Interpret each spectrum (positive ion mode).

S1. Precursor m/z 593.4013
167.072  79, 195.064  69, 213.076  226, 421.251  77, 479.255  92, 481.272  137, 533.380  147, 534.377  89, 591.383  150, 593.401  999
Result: Best ion formula, uncertain: C32H58NaO8+. This scan alone may not settle the call. Elutes at 8.7 min.

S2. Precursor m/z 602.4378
376.172  90 C18H27NNaO6+, 378.187  70 C18H29NNaO6+, 473.304  55, 488.294  110 C26H43NNaO6+, 490.314  330 C26H45NNaO6+, 491.319  141, 600.425  285, 602.439  999 C34H61NNaO6+ (precursor)
Result: Best ion formula, uncertain: C34H61NNaO6+. This scan alone may not settle the call. Elutes at 8.9 min.

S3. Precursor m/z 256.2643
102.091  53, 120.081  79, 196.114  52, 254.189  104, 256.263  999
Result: Best ion formula, uncertain: C16H34NO+. This scan alone may not settle the call. Elutes at 7.2 min.

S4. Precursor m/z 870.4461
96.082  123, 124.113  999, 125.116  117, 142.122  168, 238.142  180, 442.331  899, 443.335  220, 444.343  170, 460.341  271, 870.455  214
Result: By mass alone: 124.113 C8H14N+, 96.082 C6H10N+. Elutes at 3.7 min.

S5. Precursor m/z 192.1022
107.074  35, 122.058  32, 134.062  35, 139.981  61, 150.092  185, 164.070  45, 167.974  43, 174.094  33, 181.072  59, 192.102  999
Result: Composition C11H14NO2+; not identified further. Elutes at 2.0 min.

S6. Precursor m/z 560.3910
197.081  124 C10H13O4+, 236.128  156 C13H18NO3+, 254.139  191 C13H20NO4+, 305.173  73, 388.244  223 C21H35NNaO4+, 448.265  136 C23H39NNaO6+, 500.370  356 C29H51NNaO4+, 501.372  73, 558.377  109, 560.392  999 C31H55NNaO6+ (precursor)
Result: C31H55NNaO6+; most likely C31H55NO6 as [M+Na]+. No structure assigned. Elutes at 8.4 min.

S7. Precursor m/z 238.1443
109.066  43 C7H9O+, 136.112  117 C9H14N+, 148.076  42 C9H10NO+, 178.123  999 C11H16NO+, 179.126  120, 238.144  259 C13H20NO3+ (precursor)
Result: C13H20NO3+; most likely C13H19NO3 as [M+H]+. No structure assigned. Elutes at 4.3 min.

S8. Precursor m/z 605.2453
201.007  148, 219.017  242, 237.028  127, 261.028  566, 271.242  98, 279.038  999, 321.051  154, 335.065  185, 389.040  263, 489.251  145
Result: Not annotated. Elutes at 3.9 min.

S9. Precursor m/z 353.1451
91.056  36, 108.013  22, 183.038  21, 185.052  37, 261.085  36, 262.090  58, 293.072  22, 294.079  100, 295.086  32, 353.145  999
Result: Composition C25H22P+; not identified further. Elutes at 4.3 min.

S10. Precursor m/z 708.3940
96.080  95 C6H10N+, 124.113  999 C8H14N+, 140.107  76 C8H14NO+, 142.123  123 C8H16NO+, 238.144  115 C13H20NO3+, 442.332  530 C28H44NO3+, 443.334  189, 444.346  119 C28H46NO3+, 460.341  83 C28H46NO4+, 708.395  235 C37H58NO12+ (precursor)
Result: Best ion formula, uncertain: C37H58NO12+. Elutes at 3.9 min.

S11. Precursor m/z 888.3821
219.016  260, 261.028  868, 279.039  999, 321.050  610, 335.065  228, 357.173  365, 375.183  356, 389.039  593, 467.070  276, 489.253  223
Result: No annotation. Elutes at 4.5 min.

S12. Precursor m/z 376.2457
143.084  48, 164.106  93 C10H14NO+, 182.119  56, 204.099  138 C10H15NNaO2+, 264.120  160 C12H19NNaO4+, 316.223  165 C18H31NNaO2+, 376.244  999 C20H35NNaO4+ (precursor)
Result: C20H35NNaO4+; most likely C20H35NO4 as [M+Na]+. No structure assigned. Elutes at 6.7 min.

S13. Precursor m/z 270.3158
156.177  13, 158.191  171 C10H24N+, 159.194  18, 270.316  999 C18H40N+ (precursor)
Result: Likely Dimethyldioctylammonium, CCCCCCCC[N+](C)(C)CCCCCCCC (C18H40N, [M]+). Class: Organonitrogen compounds. Elutes at 5.4 min.
Possible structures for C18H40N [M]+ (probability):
  Dimethyldioctylammonium, CCCCCCCC[N+](C)(C)CCCCCCCC: 83%
  none of these: 17%

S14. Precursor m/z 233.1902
161.097  79 C11H13O+, 201.126  68, 217.160  554 C15H21O+, 218.160  124, 233.189  999 C16H25O+ (precursor)
Result: C16H25O+; most likely C16H24O as [M+H]+. No structure assigned. Elutes at 6.4 min.
Possible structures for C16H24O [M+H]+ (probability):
  1-(3,5-ditert-butylphenyl)ethanone, CC(=O)c1cc(C(C)(C)C)cc(C(C)(C)C)c1: 11%
  p-Octylacetophenone, CCCCCCCCc1ccc(C(C)=O)cc1: 4%
  none of these: 85%

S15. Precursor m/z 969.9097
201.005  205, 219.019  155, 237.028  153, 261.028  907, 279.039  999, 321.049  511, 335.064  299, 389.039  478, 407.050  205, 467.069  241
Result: Unassigned. Elutes at 4.3 min.

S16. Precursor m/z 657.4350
149.060  164 C9H9O2+, 163.112  226 C11H15O+, 219.175  157 C15H23O+, 267.123  999 C14H19O5+, 268.126  220, 323.186  956 C18H27O5+, 324.189  180, 415.174  349 C23H27O7+, 471.237  235 C27H35O7+, 527.300  206 C31H43O7+
Result: Tentatively CC(C)(C)c1cc(CCC(=O)OCC(CO)(CO)COC(=O)CCc2cc(C(C)(C)C)c(O)c(C(C)(C)C)c2)cc(C(C)(C)C)c1O (C39H60O8, [M+H]+). Elutes at 7.4 min.
Possible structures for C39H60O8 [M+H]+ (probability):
  CC(C)(C)c1cc(CCC(=O)OCC(CO)(CO)COC(=O)CCc2cc(C(C)(C)C)c(O)c(C(C)(C)C)c2)cc(C(C)(C)C)c1O: 65%
  CC(C)(C)c1cc(CCC(=O)OCC(C)(COC(=O)CCc2cc(C(C)(C)C)c(O)c(C(C)(C)C)c2)C(O)O)cc(C(C)(C)C)c1O: 7%
  none of these: 28%

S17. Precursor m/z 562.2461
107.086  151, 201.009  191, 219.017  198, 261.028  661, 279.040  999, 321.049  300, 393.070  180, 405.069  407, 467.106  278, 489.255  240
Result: By mass alone: 107.086 C8H11+. Elutes at 3.8 min.

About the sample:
Species: Capsicum annuum
Mass spectrometer: maXis
Material: yellow leaf
Method: maXis QTOF, C18, positive mode
Title: 3D Nightshade MaXis
Keywords: Plant, Metabolomics, Untargeted Metabolomics, Nightshade
Repository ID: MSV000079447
